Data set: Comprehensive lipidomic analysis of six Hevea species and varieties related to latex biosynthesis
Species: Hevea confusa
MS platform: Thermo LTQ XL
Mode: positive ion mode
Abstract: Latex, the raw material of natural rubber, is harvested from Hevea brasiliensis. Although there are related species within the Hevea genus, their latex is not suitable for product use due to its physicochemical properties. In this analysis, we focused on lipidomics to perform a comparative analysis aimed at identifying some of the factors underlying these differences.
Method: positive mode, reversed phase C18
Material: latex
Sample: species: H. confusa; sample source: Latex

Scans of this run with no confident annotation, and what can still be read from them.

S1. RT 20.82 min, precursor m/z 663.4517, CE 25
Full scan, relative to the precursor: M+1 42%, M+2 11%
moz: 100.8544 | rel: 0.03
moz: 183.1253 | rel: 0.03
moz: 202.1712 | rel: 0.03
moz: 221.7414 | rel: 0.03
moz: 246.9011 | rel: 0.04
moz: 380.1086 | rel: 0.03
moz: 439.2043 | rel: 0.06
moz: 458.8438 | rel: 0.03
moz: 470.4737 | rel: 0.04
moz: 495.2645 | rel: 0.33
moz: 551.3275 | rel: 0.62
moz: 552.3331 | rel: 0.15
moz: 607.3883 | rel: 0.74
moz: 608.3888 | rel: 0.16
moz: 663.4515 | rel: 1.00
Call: Likely Tris(2,4-di-tert-butylphenyl)phosphate, CC(C)(C)c1ccc(OP(=O)(Oc2ccc(C(C)(C)C)cc2C(C)(C)C)Oc2ccc(C(C)(C)C)cc2C(C)(C)C)c(C(C)(C)C)c1 (C42H63O4P, [M+H]+). Confidence 0.87.
Structure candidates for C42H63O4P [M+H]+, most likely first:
- 87% Tris(2,4-di-tert-butylphenyl)phosphate, CC(C)(C)c1ccc(OP(=O)(Oc2ccc(C(C)(C)C)cc2C(C)(C)C)Oc2ccc(C(C)(C)C)cc2C(C)(C)C)c(C(C)(C)C)c1
- 13% not listed
Fragment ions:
- 663.4515 C42H64O4P+ (precursor)
- 607.3883 C38H56O4P+ (loss of C4H8)
- 551.3275 C34H48O4P+
- 495.2645 C30H40O4P+

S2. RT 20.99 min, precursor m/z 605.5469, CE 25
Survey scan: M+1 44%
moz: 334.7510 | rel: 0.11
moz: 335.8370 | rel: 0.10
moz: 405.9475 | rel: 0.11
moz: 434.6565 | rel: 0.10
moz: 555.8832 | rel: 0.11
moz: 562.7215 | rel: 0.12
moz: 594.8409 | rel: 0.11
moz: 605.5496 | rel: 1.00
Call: Reads as inorganic or metal-containing ion. Confidence 0.65.

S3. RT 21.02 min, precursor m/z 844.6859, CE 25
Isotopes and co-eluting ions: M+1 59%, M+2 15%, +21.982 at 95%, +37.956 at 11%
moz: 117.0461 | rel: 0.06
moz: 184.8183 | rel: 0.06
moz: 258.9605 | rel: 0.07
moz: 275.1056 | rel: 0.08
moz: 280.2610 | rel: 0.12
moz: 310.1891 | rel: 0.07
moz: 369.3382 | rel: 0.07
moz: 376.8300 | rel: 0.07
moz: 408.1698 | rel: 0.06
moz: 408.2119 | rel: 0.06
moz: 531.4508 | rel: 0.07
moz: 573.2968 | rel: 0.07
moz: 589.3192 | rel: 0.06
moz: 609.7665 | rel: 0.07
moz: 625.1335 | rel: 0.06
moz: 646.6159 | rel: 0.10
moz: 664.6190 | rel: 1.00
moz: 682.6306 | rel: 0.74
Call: C48H94NO10+; most likely C48H93NO10 as [M+H]+. No structure assigned. This scan alone may not settle the call. Confidence 0.78.
Fragment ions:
- 682.6306 C42H84NO5+
- 664.6190 C42H82NO4+
- 275.1056 C19H15O2+

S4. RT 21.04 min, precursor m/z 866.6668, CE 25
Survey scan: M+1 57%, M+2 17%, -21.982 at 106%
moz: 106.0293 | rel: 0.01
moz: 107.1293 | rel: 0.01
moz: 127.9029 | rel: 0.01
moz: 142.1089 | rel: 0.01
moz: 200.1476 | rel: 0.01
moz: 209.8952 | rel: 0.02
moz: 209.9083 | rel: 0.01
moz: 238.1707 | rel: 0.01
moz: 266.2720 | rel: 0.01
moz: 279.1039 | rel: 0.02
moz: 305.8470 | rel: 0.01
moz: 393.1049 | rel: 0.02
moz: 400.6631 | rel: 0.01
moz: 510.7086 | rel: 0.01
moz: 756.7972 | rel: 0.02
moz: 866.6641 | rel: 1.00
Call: Tentative composition C48H93NNaO10+. Another ion of the same compound would help confirm this.

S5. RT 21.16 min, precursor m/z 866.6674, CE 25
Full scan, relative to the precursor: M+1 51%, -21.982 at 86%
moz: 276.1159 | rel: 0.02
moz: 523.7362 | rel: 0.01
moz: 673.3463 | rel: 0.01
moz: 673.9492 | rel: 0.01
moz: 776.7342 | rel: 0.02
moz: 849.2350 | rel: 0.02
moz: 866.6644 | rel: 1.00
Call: Ion formula C48H93NNaO10+; adduct and structure open. Another ion of the same compound would help confirm this.

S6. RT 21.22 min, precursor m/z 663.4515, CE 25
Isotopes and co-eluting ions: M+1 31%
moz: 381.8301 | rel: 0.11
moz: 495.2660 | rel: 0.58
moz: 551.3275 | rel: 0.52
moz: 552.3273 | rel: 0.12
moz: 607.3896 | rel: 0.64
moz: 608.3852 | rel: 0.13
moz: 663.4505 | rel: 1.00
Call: Ion formula C42H64O4P+; adduct and structure open. This scan alone may not settle the call.

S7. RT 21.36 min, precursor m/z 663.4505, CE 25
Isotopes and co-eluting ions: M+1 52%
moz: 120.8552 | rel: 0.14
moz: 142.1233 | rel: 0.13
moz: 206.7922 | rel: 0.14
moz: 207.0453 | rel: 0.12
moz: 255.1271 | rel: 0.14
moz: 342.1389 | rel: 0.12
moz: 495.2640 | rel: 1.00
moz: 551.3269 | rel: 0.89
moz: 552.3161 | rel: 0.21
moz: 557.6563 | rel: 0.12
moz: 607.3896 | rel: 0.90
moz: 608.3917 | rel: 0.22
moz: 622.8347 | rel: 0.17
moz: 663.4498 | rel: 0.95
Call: Ion formula C42H64O4P+; adduct and structure open. This scan alone may not settle the call. Confidence 0.94.
Structure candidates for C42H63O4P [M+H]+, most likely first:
- 31% Tris(2,4-di-tert-butylphenyl)phosphate, CC(C)(C)c1ccc(OP(=O)(Oc2ccc(C(C)(C)C)cc2C(C)(C)C)Oc2ccc(C(C)(C)C)cc2C(C)(C)C)c(C(C)(C)C)c1
- 69% not listed
Fragment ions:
- 663.4498 C42H64O4P+ (precursor)
- 607.3896 C38H56O4P+ (loss of C4H8)
- 551.3269 C34H48O4P+
- 495.2640 C30H40O4P+

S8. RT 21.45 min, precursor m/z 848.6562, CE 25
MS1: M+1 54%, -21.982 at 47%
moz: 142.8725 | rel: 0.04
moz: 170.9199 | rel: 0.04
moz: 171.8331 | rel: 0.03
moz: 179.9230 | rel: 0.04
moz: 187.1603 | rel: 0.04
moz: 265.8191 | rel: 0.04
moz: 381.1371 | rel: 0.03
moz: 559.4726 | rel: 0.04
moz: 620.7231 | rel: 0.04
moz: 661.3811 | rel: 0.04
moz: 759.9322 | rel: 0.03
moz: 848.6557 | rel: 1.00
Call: Tentative composition C48H91NNaO9+. Another ion of the same compound would help confirm this.

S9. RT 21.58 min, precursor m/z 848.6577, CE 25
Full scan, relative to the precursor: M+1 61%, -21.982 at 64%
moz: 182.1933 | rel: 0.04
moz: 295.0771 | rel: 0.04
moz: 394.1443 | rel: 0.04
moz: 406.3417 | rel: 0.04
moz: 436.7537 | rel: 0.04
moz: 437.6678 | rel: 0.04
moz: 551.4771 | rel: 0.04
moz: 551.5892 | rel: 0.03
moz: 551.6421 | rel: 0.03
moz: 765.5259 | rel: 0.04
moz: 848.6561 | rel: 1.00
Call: Tentative composition C48H91NNaO9+. Another ion of the same compound would help confirm this.

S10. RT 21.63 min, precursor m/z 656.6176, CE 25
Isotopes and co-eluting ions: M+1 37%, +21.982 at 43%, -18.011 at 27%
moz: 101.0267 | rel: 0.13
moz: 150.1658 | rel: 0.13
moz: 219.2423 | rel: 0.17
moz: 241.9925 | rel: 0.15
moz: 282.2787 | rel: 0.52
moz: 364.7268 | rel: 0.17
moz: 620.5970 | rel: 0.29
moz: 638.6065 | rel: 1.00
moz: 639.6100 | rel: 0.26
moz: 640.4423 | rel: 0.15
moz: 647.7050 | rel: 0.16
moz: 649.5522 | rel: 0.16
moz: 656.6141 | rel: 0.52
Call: A weak lead: Cer 40:0;O4, C40H81NO5, [M+H]+.

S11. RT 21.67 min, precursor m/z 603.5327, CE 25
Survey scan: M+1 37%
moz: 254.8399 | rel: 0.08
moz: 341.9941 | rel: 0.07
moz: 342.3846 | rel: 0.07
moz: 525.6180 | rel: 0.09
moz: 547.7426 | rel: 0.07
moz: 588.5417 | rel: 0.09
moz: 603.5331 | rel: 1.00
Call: Reads as inorganic or metal-containing ion. Confidence 0.65.

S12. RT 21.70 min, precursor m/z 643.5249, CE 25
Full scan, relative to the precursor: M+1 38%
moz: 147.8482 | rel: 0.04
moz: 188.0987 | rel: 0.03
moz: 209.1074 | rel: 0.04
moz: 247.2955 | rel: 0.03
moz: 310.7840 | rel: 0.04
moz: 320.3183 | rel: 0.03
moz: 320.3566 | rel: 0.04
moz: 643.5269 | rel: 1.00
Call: Tentative composition C39H72NaO5+. This scan alone may not settle the call.

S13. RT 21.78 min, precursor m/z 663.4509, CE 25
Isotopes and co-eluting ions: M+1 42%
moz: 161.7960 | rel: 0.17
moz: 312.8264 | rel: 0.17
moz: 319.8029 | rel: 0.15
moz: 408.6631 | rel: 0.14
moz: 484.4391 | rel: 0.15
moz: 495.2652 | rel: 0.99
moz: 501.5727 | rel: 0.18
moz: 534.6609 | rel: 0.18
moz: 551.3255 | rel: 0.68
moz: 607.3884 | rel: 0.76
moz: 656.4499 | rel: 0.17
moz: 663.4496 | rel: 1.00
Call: [M+H]+ of C42H63O4P; best candidate, uncertain: Tris(2,4-di-tert-butylphenyl)phosphate, CC(C)(C)c1ccc(OP(=O)(Oc2ccc(C(C)(C)C)cc2C(C)(C)C)Oc2ccc(C(C)(C)C)cc2C(C)(C)C)c(C(C)(C)C)c1.

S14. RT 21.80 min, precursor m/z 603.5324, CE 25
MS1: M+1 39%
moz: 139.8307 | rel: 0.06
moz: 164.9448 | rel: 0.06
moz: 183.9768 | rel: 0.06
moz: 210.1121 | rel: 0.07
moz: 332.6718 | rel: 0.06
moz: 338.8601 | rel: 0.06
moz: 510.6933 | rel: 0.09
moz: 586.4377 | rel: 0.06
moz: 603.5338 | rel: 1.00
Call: Reads as inorganic or metal-containing ion. Confidence 0.65.

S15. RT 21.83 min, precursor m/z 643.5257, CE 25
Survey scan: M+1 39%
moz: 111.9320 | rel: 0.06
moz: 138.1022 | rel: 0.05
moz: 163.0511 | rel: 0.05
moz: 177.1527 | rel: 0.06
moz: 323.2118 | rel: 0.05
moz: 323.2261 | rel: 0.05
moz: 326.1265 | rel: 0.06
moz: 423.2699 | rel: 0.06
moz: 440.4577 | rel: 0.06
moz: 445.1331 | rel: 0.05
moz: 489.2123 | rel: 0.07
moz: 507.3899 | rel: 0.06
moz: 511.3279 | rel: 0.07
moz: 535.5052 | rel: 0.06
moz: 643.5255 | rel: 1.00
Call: Tentative composition C39H72NaO5+. This scan alone may not settle the call.

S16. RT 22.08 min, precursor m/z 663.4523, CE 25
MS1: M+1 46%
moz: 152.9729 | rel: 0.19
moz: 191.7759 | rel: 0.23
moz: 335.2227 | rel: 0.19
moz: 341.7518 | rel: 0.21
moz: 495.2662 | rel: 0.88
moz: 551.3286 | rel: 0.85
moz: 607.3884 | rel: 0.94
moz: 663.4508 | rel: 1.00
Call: Ion formula C42H64O4P+; adduct and structure open. This scan alone may not settle the call.

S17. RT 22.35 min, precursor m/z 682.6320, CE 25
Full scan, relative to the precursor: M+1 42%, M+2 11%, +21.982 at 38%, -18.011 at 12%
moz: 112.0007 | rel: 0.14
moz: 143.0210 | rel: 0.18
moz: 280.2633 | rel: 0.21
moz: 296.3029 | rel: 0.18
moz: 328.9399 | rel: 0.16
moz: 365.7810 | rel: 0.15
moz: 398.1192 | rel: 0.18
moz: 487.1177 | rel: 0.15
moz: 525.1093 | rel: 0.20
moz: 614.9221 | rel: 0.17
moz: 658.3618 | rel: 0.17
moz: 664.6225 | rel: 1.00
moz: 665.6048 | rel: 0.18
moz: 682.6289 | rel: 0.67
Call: Tentative composition C42H84NO5+.

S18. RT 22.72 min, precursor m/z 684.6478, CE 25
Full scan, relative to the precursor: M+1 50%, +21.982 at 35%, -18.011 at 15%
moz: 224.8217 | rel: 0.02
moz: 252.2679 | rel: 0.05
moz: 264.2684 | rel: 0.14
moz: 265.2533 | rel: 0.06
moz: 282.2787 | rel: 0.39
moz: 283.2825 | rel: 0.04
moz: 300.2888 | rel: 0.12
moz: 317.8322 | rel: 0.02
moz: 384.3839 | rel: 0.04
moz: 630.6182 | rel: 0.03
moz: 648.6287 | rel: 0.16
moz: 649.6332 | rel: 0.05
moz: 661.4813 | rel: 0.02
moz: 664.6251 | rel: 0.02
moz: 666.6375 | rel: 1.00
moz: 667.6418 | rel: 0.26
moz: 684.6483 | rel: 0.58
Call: A weak lead: Cer 42:0;O4, C42H85NO5, [M+H]+. Confidence 0.56.
Fragment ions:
- 684.6483 C42H86NO5+ (precursor)
- 666.6375 C42H84NO4+ (loss of H2O)
- 300.2888 C18H38NO2+
- 282.2787 C18H36NO+
- 252.2679 C17H34N+

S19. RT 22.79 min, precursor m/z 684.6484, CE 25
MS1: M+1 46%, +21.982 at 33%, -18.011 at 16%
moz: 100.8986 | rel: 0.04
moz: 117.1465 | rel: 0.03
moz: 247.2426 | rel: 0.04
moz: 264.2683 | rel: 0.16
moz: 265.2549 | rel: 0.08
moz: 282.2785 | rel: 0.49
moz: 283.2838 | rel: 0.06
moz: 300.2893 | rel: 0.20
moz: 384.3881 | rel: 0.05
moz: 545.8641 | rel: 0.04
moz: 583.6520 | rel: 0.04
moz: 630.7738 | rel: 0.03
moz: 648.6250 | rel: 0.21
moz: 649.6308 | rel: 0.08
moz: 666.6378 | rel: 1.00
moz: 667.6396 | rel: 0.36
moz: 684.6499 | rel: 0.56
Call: A weak lead: Cer 42:0;O4, C42H85NO5, [M+H]+. Confidence 0.55.
Fragment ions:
- 684.6499 C42H86NO5+ (precursor)
- 666.6378 C42H84NO4+ (loss of H2O)
- 648.6250 C42H82NO3+ (loss of 2 H2O)
- 282.2785 C18H36NO+

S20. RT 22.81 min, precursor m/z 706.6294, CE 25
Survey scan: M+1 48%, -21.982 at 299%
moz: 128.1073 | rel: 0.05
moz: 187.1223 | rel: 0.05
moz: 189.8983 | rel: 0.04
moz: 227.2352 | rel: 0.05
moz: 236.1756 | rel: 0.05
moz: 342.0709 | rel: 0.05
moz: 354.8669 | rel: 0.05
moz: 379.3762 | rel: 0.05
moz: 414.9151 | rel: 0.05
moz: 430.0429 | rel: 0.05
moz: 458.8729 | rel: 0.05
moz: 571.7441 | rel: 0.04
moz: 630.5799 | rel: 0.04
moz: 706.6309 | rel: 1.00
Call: Ion formula C42H85NNaO5+; adduct and structure open. Another ion of the same compound would help confirm this.

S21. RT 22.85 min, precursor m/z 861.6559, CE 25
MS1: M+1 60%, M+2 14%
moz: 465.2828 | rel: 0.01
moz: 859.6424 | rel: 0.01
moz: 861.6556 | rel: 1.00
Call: Tentatively CCCCCCC=CCC=CCCCCCCC(=O)OCC1OC(OC2CCC3(C)C(=CCC4C3CCC3(C)C(C(C)CCC(CC)C(C)C)CCC43)C2)C(O)C(O)C1O or a related isomer (C53H90O7, [M+Na]+). Another ion of the same compound would help confirm this. Confidence 0.52.
Fragment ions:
- 861.6556 C53H90NaO7+ (precursor)
- 465.2828 C26H41O7+

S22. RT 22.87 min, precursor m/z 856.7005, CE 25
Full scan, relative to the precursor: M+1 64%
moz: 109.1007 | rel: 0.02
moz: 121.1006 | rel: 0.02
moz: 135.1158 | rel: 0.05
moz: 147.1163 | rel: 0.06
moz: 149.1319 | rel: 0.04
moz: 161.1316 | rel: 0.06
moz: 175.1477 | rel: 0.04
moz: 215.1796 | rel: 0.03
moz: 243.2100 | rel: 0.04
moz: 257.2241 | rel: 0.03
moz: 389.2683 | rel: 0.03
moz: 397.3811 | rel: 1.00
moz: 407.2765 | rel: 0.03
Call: C53H94NO7+; most likely C53H90O7 as [M+NH4]+. No structure assigned. Confidence 0.96.
Structure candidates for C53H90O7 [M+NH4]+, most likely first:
- 29% CCCCCC=CCC=CCCCCCCCC(=O)OCC1OC(OC2CCC3(C)C(=CCC4C3CCC3(C)C(C(C)CCC(CC)C(C)C)CCC43)C2)C(O)C(O)C1O
- 7% CCCCCC=CCC=CCCCCCCCC(=O)OC1C(O)C(CO)OC(OC2CCC3(C)C(=CCC4C3CCC3(C)C(C(C)CCC(CC)C(C)C)CCC43)C2)C1O
- 64% not listed
Fragment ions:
- 397.3811 C29H49+
- 243.2100 C18H27+
- 161.1316 C12H17+
- 147.1163 C11H15+
- 135.1158 C10H15+

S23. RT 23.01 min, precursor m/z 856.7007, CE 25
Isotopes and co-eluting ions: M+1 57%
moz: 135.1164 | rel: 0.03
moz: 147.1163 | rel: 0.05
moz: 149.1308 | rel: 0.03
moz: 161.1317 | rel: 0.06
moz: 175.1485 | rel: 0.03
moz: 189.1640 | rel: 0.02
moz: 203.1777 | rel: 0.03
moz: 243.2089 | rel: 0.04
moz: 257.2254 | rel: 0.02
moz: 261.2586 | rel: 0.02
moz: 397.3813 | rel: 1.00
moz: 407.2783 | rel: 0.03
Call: C53H94NO7+; most likely C53H90O7 as [M+NH4]+. No structure assigned. Confidence 0.97.
Structure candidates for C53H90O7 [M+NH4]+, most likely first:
- 29% CCCCCC=CCC=CCCCCCCCC(=O)OCC1OC(OC2CCC3(C)C(=CCC4C3CCC3(C)C(C(C)CCC(CC)C(C)C)CCC43)C2)C(O)C(O)C1O
- 7% CCCCCC=CCC=CCCCCCCCC(=O)OC1C(O)C(CO)OC(OC2CCC3(C)C(=CCC4C3CCC3(C)C(C(C)CCC(CC)C(C)C)CCC43)C2)C1O
- 64% not listed
Fragment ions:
- 397.3813 C29H49+
- 161.1317 C12H17+
- 147.1163 C11H15+

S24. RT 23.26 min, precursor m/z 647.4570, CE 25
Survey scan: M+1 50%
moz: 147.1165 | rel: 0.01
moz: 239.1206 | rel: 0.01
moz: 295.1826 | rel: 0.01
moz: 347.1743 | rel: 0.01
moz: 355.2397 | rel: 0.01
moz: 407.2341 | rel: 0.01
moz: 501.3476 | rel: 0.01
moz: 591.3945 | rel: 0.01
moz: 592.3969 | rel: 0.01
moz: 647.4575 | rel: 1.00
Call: C42H64O3P+; most likely C42H63O3P as [M+H]+. No structure assigned. Confidence 0.79.
Fragment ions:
- 647.4575 C42H64O3P+ (precursor)
- 591.3945 C38H56O3P+ (loss of C4H8)
- 501.3476 C31H50O3P+
- 355.2397 C27H31+
- 347.1743 C20H28O3P+
- 147.1165 C11H15+

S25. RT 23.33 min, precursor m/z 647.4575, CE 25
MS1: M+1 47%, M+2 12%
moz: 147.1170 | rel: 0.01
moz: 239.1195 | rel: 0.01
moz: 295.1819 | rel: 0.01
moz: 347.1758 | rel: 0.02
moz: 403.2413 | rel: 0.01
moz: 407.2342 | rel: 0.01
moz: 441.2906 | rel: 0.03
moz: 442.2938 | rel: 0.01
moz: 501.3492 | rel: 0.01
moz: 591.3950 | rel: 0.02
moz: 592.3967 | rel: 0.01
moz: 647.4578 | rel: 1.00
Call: C42H64O3P+; most likely C42H63O3P as [M+H]+. No structure assigned. Confidence 0.83.
Fragment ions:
- 647.4578 C42H64O3P+ (precursor)
- 591.3950 C38H56O3P+ (loss of C4H8)
- 347.1758 C20H28O3P+
- 147.1170 C11H15+
